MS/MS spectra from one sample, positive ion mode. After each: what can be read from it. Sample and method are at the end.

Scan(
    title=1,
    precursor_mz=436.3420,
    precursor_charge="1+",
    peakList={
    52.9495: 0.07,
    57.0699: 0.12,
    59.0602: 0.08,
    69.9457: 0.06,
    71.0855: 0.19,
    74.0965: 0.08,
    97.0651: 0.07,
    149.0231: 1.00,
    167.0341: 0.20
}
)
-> Likely formula C26H42O4 ([M+NH4]+, ion C26H46NO4+). Retention 18.1 min. Energy setting: 30.
Possible structures for C26H42O4 [M+NH4]+ (probability): Dinonyl phthalate, CCCCCCCCCOC(=O)c1ccccc1C(=O)OCCCCCCCCC 11%; Octyl decyl phthalate, CCCCCCCCCCOC(=O)c1ccccc1C(=O)OCCCCCCCC 5%; 1-O-heptyl 2-O-undecyl benzene-1,2-dicarboxylate, CCCCCCCCCCCOC(=O)c1ccccc1C(=O)OCCCCCCC 4%; bis(2-ethylheptyl) benzene-1,2-dicarboxylate, CCCCCC(CC)COC(=O)c1ccccc1C(=O)OCC(CC)CCCCC 3%; other 77%
Peak formulas, by exact mass: 57.0699 C4H9+; 71.0855 C5H11+; 97.0651 C6H9O+; 149.0231 C8H5O3+; 167.0341 C8H7O4+

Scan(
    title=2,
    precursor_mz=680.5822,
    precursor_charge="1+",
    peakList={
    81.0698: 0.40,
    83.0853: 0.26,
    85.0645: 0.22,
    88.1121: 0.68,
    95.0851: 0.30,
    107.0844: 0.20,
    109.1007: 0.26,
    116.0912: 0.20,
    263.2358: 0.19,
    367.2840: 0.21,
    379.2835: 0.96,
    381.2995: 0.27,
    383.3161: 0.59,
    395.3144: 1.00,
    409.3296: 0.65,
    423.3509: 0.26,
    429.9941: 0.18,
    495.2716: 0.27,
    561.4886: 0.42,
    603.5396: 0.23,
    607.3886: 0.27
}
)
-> Best ion formula, uncertain: C41H78NO6+. Retention 18.1 min. Energy setting: 30.
Peak formulas, by exact mass: 81.0698 C6H9+; 83.0853 C6H11+; 85.0645 C5H9O+; 95.0851 C7H11+; 107.0844 C8H11+; 109.1007 C8H13+; 263.2358 C18H31O+; 367.2840 C22H39O4+; 379.2835 C23H39O4+; 381.2995 C23H41O4+; 395.3144 C24H43O4+; 409.3296 C25H45O4+; 561.4886 C39H63NO+•

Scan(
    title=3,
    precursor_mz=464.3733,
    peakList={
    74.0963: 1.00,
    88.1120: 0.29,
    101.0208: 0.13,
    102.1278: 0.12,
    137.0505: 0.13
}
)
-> Best ion formula, uncertain: C28H50NO4+. The spectrum may be mixed. Retention 18.1 min. Energy setting: 30.
Peak formulas, by exact mass: 74.0963 C4H12N+; 88.1120 C5H14N+; 102.1278 C6H16N+

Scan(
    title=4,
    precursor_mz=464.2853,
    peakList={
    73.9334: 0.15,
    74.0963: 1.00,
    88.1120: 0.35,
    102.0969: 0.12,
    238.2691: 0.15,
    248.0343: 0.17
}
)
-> Best ion formula, uncertain: C22H42NO9+. This ion alone may not settle the call. The spectrum may be mixed. Retention 18.2 min. Energy setting: 30.
Peak formulas, by exact mass: 74.0963 C4H12N+; 88.1120 C5H14N+

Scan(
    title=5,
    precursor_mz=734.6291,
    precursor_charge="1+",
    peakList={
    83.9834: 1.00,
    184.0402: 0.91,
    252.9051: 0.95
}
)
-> Best ion formula, uncertain: C45H84NO6+. A better scan would help confirm this. Retention 18.1 min. Energy setting: 30.

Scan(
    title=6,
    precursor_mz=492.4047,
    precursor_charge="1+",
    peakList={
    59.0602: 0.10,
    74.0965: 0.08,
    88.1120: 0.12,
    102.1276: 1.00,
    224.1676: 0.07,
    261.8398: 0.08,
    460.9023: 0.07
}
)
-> Best ion formula, uncertain: C30H54NO4+. Retention 18.1 min. Energy setting: 30.
Peak formulas, by exact mass: 74.0965 C4H12N+; 88.1120 C5H14N+; 102.1276 C6H16N+

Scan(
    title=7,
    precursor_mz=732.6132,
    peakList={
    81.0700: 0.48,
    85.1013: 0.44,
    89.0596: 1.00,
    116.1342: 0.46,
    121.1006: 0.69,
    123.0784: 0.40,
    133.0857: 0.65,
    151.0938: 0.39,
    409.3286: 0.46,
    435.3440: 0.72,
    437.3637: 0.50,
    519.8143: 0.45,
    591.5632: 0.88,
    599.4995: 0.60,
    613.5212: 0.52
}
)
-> Best ion formula, uncertain: C45H82NO6+. A better scan would help confirm this. Retention 18.1 min. Energy setting: 30.

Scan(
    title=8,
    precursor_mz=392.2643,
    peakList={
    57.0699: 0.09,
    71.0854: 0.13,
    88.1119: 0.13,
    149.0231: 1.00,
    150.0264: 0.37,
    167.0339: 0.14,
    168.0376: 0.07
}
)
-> By mass alone: 88.1119 C5H14N+, 71.0854 C5H11+, 57.0699 C4H9+. The spectrum may be mixed. Retention 18.1 min. Energy setting: 30.

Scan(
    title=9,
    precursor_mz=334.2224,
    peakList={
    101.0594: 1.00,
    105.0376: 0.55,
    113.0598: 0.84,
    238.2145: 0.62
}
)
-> Best ion formula, uncertain: C16H32NO6+. A better scan would help confirm this. The spectrum may be mixed. Retention 18.1 min. Energy setting: 30.
Peak formulas, by exact mass: 101.0594 C5H9O2+; 113.0598 C6H9O2+

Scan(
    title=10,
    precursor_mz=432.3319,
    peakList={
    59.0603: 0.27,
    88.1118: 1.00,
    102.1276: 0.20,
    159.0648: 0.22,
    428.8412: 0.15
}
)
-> The ion is C23H46NO6+. A better scan would help confirm this. The spectrum may be mixed. Retention 18.1 min. Energy setting: 30.
Peak formulas, by exact mass: 159.0648 C7H11O4+

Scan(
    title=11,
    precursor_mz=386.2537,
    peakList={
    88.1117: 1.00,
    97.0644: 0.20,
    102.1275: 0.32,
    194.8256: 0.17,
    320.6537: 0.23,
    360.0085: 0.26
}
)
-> Best ion formula, uncertain: C20H36NO6+. A better scan would help confirm this. The spectrum may be mixed. Retention 18.1 min. Energy setting: 30.
Peak formulas, by exact mass: 88.1117 C5H14N+; 97.0644 C6H9O+; 102.1275 C6H16N+

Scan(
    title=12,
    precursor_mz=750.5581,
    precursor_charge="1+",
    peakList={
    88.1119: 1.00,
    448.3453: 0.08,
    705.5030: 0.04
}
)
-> Formula candidates: C47H77NO4P+ (71% of fragment height). By mass alone: 88.1119 C5H14N+. Retention 18.1 min. Energy setting: 30.

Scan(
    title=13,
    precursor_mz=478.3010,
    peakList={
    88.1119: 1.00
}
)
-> Formula candidates: C23H44NO9+ (65% of fragment height). By mass alone: 88.1119 C5H14N+. The spectrum may be mixed. Retention 18.1 min. Energy setting: 30.

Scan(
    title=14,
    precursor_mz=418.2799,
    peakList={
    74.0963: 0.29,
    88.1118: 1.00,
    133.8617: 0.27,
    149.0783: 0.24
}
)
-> Best ion formula, uncertain: C21H40NO7+. A better scan would help confirm this. The spectrum may be mixed. Retention 18.1 min. Energy setting: 30.
Peak formulas, by exact mass: 74.0963 C4H12N+; 88.1118 C5H14N+

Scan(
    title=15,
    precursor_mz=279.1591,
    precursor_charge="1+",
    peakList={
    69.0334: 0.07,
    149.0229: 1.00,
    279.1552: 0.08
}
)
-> The ion is C16H23O4+. A better scan would help confirm this. Retention 18.1 min. Energy setting: 30.
Possible structures for C16H22O4 [M+H]+ (probability): Dibutyl phthalate, CCCCOC(=O)c1ccccc1C(=O)OCCCC 8%; Octyl hydrogen phthalate, CCCCCCCCOC(=O)c1ccccc1C(=O)O 4%; Diisobutyl phthalate, CC(C)COC(=O)c1ccccc1C(=O)OCC(C)C 4%; other 84%
Peak formulas, by exact mass: 69.0334 C4H5O+; 149.0229 C8H5O3+; 279.1552 C16H23O4+ (precursor)

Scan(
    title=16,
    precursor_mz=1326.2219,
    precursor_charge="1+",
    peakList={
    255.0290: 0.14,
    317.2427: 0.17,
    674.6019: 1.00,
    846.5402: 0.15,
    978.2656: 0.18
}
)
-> Best ion formula, uncertain: C82H162N2NaO8+. This ion alone may not settle the call. Much of the strong signal is not assigned to this ion. Retention 18.1 min. Energy setting: 30.

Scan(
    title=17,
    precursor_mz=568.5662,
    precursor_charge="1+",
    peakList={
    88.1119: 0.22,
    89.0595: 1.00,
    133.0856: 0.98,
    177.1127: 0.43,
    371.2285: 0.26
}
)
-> The ion is C36H74NO3+. A better scan would help confirm this. Retention 18.1 min. Energy setting: 30.
Peak formulas, by exact mass: 88.1119 C5H14N+

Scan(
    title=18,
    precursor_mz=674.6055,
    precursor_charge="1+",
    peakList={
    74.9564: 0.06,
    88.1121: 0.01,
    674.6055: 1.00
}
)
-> The ion is C41H81NNaO4+. This ion alone may not settle the call. Retention 18.1 min. Energy setting: 30.

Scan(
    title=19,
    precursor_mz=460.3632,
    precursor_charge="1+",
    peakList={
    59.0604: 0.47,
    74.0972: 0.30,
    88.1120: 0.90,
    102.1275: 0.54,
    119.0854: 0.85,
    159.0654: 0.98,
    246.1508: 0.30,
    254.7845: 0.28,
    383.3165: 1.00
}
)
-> The ion is C25H50NO6+. The spectrum may be mixed. Retention 18.1 min. Energy setting: 30.
Peak formulas, by exact mass: 119.0854 C9H11+; 159.0654 C7H11O4+

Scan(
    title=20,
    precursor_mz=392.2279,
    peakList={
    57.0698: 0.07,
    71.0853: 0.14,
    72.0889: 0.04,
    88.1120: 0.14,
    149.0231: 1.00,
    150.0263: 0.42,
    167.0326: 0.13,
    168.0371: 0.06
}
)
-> Best ion formula, uncertain: C18H34NO8+. This ion alone may not settle the call. The spectrum may be mixed. Retention 18.1 min. Energy setting: 30.
Peak formulas, by exact mass: 57.0698 C4H9+; 71.0853 C5H11+; 88.1120 C5H14N+; 149.0231 C8H5O3+; 167.0326 C8H7O4+

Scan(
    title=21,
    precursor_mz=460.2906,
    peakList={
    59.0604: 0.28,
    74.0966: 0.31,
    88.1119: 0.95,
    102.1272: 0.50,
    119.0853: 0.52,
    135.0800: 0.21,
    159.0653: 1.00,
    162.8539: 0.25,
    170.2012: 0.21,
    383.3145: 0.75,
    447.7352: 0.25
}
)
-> Best ion formula, uncertain: C23H42NO8+. This spectrum alone may not be enough to confirm it. The spectrum may be mixed. Retention 18.1 min. Energy setting: 30.
Peak formulas, by exact mass: 119.0853 C9H11+; 135.0800 C9H11O+; 159.0653 C7H11O4+

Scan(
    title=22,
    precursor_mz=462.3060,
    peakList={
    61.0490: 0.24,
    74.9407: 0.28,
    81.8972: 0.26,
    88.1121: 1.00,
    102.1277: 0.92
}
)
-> Formula candidates: C23H44NO8+ (56% of fragment height). By mass alone: 102.1277 C6H16N+, 88.1121 C5H14N+. Retention 18.1 min. Energy setting: 30.

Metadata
Species: Caenorhabditis elegans
Mass spectrometer: Thermo Orbitrap ID-X Tribrid
Study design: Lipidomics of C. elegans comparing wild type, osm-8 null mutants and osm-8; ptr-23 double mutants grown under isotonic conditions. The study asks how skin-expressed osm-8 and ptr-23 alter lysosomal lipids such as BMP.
Run details: time: day 1 adult; method: positive mode lipidomics, C18; genotype: wild type; material: whole worms (day 1 adults); medium: NGM plates with OP50, 51 mM NaCl
Data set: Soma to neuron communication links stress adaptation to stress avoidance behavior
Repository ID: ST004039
